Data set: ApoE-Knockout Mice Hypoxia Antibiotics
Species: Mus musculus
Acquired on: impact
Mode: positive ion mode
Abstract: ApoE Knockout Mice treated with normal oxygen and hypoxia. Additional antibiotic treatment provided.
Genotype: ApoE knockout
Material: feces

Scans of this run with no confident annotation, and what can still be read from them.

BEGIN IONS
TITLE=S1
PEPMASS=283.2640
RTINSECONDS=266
81.071 27 C6H9+
83.085 10 C6H11+
91.054 22 C7H7+
93.070 64 C7H9+
94.073 15
95.085 82 C7H11+
97.065 50 C6H9O+
97.102 27 C7H13+
105.072 9
107.085 100 C8H11+
108.087 9
109.100 48 C8H13+
110.104 10
111.080 15 C7H11O+
111.117 19 C8H15+
121.102 69 C9H13+
125.096 12 C8H13O+
135.118 85 C10H15+
136.120 9
139.111 22 C9H15O+
149.133 32 C11H17+
153.129 16 C10H17O+
163.149 30
167.145 11
177.164 23
178.167 9
191.180 12
205.193 9
END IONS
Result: Likely formula C18H34O2 ([M+H]+, ion C18H35O2+).

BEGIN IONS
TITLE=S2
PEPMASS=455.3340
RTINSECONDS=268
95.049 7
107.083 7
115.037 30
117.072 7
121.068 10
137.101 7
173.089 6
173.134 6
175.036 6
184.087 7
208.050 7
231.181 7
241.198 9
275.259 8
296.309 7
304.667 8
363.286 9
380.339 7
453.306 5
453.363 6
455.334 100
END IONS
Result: Ion formula probably C24H48NaO6+. A better scan would help confirm this.

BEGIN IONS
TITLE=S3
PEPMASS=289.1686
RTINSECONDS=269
93.058 4
106.065 4
167.073 2
180.083 9
181.084 4
182.096 8 C13H12N+
183.104 16
184.105 2
197.107 21 C13H13N2+
198.115 100
199.119 16
200.121 2
289.166 8
END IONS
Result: Tentatively DTPD, Cc1ccccc1Nc1ccc(Nc2ccccc2C)cc1 (C20H20N2, [M+H]+).
Chance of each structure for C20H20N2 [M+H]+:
  DTPD, Cc1ccccc1Nc1ccc(Nc2ccccc2C)cc1: 67%
  1-N,4-N-bis(4-methylphenyl)benzene-1,4-diamine, Cc1ccc(Nc2ccc(Nc3ccc(C)cc3)cc2)cc1: 8%
  1-N,4-N-bis(3-methylphenyl)benzene-1,4-diamine, Cc1cccc(Nc2ccc(Nc3cccc(C)c3)cc2)c1: 3%
  other: 22%

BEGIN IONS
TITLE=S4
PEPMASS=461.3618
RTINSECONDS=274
107.081 4
109.103 8 C8H13+
119.085 5 C9H11+
122.078 4
133.087 4
136.119 5
137.063 5
137.097 6 C9H13O+
137.133 6 C10H17+
149.097 16 C10H13O+
151.078 4
165.091 100 C10H13O2+
166.092 16
177.092 7 C11H13O2+
179.078 5
179.112 7
183.121 4
189.095 5
191.108 10 C12H15O2+
191.178 6 C14H23+
201.129 5 C14H17O+
203.108 5 C13H15O2+
204.153 4
205.120 13
219.136 5
229.120 4
252.153 4
443.354 5 C29H47O3+
END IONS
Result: Likely formula C29H48O4 ([M+H]+, ion C29H49O4+).
Chance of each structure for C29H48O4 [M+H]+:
  13'-carboxy-alpha-tocopherol, Cc1c(C)c2c(c(C)c1O)CCC(C)(CCCC(C)CCCC(C)CCCC(C)C(=O)O)O2: 47%
  Cc1c(O)cc2c(c1C)OC(C)(CCCC(C)C(CCC(C)CCCC(C)C)C(=O)O)CC2: 5%
  other: 48%

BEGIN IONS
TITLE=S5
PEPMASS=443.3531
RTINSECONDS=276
84.992 6 C3HO3+
89.945 6
97.100 6 C7H13+
98.989 7
119.054 6
121.089 6
136.075 17
147.045 8 C9H7O2+
149.096 17 C10H13O+
150.076 5
150.101 5
159.111 7
163.115 8
165.004 6
165.059 11
165.091 100 C10H13O2+
170.024 6
171.109 5
177.089 8
182.083 14
189.092 5 C12H13O2+
191.110 7
202.135 5
205.126 11
243.173 7 C17H23O+
253.166 6
271.118 5
275.100 5
END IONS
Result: Ion formula probably C29H47O3+.
Chance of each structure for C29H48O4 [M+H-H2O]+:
  13'-carboxy-alpha-tocopherol, Cc1c(C)c2c(c(C)c1O)CCC(C)(CCCC(C)CCCC(C)CCCC(C)C(=O)O)O2: 15%
  other: 85%

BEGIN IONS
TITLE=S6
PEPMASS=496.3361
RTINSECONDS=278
85.028 5 C4H5O2+
86.092 5
104.106 13
123.116 5 C9H15+
125.000 8 C2H6O4P+
135.117 5 C10H15+
165.089 7
168.095 4
174.083 5
177.097 5
184.030 8
184.075 100
185.076 15
186.076 6 C8H12NO4+
195.121 5
217.117 4
225.118 5
239.108 5
258.113 5
283.034 5
285.226 7
301.214 6
308.302 5
313.271 8 C19H37O3+
355.324 7 C22H43O3+
436.253 4
483.218 5
496.331 12
END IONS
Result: Ion formula probably C24H51NO7P+.

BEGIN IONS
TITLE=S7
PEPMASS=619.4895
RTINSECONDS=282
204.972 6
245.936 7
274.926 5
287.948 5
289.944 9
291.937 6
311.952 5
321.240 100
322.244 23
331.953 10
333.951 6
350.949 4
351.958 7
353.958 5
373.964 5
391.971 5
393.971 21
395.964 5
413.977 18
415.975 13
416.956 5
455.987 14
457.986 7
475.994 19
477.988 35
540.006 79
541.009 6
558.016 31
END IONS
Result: Ion formula C36H68NaO6+; adduct and structure open. Much of the strong signal is not assigned to this ion.

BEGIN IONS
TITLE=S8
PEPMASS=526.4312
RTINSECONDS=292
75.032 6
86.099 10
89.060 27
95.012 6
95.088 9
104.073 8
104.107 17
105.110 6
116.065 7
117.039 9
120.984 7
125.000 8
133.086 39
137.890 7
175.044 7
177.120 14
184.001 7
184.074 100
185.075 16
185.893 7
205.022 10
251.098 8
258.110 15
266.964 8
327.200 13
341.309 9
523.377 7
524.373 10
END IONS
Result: By mass alone: 104.107 C5H14NO+, 89.060 C4H9O2+. Commonly read as 104.107 (choline), 89.060 (polyethylene glycol unit), though other structures fit.

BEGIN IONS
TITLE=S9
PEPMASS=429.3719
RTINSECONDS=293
85.019 15
93.072 7
94.075 7
95.084 15
97.069 7
97.104 7
106.074 8
113.064 7
121.101 8 C9H13+
123.114 9
133.097 7
149.097 100 C10H13O+
150.098 23
155.092 8
161.131 9
163.012 7
185.134 7
189.009 9
189.160 10
191.181 10 C14H23+
192.005 8
205.121 7 C13H17O2+
226.941 7
232.983 7
268.270 9
315.232 7 C21H31O2+
355.087 8
412.293 8
END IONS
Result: Ion formula probably C29H49O2+.

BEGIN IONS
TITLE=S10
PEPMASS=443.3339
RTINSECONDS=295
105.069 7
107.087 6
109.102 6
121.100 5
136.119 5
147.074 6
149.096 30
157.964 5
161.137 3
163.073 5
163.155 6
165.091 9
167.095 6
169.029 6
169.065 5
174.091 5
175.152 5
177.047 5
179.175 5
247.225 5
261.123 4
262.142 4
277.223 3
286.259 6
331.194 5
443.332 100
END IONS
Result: By mass alone: 163.155 C6H19N4O+, 109.102 C8H13+, 107.087 C8H11+.

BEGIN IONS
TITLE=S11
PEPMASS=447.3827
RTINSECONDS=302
53.937 5
93.071 11 C7H9+
94.069 4
95.084 4
107.079 5
117.067 4
123.116 5 C9H15+
124.072 4
135.082 5
137.130 4
147.077 5
148.078 4
149.096 100 C10H13O+
149.130 4
150.100 24
164.909 4
177.045 5
182.077 5
190.120 5
211.152 3
212.157 4
219.210 3
220.227 4
265.028 5
343.195 4
368.319 5
373.308 4 C25H41O2+
END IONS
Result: Likely formula C29H50O3 ([M+H]+, ion C29H51O3+).
Chance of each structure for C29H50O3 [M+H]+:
  Tocopherylquinone, CC1=C(C)C(=O)C(CCC(C)(O)CCCC(C)CCCC(C)CCCC(C)C)=C(C)C1=O: 11%
  octadecyl 3-(4-hydroxy-3,5-dimethylphenyl)propanoate, CCCCCCCCCCCCCCCCCCOC(=O)CCc1cc(C)c(O)c(C)c1: 4%
  other: 85%

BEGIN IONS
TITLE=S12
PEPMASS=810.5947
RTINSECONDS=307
97.102 5 C7H13+
112.103 5
113.016 4
124.999 7 C2H6O4P+
145.107 5
146.983 43
147.011 5
151.110 4
164.992 4
184.074 100 C5H15NO4P+
184.116 5
185.078 10
434.238 5
552.539 5 C35H70NO3+
603.521 7
605.538 10
606.558 5
625.520 14
626.519 5
627.530 15
628.536 13
749.504 6
750.507 5
751.524 10 C43H76O8P+
752.536 7
753.553 4
808.581 15
810.585 14
END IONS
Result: Probably PC 38:4, C46H84NO8P, as [M+H]+.

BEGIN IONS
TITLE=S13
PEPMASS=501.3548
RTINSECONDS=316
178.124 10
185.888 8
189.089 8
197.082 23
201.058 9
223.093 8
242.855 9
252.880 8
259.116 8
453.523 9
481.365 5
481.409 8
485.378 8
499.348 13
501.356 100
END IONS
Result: Ion formula probably C31H49O5+. A better scan would help confirm this.

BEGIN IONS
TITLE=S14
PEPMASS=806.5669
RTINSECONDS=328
86.096 9 C5H12N+
93.069 5 C7H9+
109.104 5
125.001 6
135.122 4
136.121 5
138.131 5
146.982 41
164.994 6 C4H6O5P+
184.074 100 C5H15NO4P+
185.078 10
186.073 6
349.217 4
601.528 8
603.535 8 C39H71O4+
605.534 11
623.510 5
624.505 7
625.446 4
625.514 8
627.526 10
749.513 12 C43H74O8P+
750.511 7 C42H73NO8P+
751.519 6
751.571 6 C44H80O7P+
803.737 6
804.482 4
806.562 13 C46H81NO8P+ (precursor)
END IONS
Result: Likely formula C46H80NO8P ([M+H]+, ion C46H81NO8P+).

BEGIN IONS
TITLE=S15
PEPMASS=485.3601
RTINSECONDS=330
104.051 1
111.116 1 C8H15+
134.105 1
149.988 1
165.091 5 C10H13O2+
166.091 3
167.099 2
187.071 3
272.109 1
313.281 2
321.233 1
321.274 17 C19H38NaO2+
322.278 4
349.211 1
398.000 1
483.280 1
483.343 1
483.383 1
485.359 100 C29H50NaO4+ (precursor)
END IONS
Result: Ion formula probably C29H50NaO4+. This ion alone may not settle the call.
